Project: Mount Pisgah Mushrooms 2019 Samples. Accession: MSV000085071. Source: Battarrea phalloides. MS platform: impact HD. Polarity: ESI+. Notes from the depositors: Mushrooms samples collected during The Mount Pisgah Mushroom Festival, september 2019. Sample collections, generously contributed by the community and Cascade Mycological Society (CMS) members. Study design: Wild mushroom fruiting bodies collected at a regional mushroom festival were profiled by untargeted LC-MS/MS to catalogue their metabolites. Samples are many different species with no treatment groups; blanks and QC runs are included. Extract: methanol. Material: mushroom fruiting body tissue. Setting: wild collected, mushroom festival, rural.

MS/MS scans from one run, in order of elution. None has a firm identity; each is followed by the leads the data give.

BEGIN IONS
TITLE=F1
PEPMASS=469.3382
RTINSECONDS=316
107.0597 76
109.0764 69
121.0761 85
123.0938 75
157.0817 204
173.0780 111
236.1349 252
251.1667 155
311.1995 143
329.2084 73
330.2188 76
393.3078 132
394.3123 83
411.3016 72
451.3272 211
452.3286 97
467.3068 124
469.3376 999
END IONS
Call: Neutral losses: H2O to 451.3272. Low-mass fragments fit 121.0761 C7H9N2+, 109.0764 C6H9N2+, 107.0597 C6H7N2+.

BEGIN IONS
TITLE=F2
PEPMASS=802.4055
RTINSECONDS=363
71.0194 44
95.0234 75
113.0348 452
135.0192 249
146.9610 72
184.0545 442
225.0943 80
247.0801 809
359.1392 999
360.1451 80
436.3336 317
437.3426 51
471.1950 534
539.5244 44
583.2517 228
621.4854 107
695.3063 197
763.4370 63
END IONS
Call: Low-mass fragments fit 113.0348 C4H5N2O2+, 95.0234 C4H3N2O+.

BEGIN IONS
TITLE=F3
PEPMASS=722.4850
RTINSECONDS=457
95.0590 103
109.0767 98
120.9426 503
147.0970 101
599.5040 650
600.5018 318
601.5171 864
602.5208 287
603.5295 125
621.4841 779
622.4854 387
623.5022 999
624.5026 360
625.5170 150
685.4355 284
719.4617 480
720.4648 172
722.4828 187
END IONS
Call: Low-mass fragments fit 109.0767 C6H9N2+.
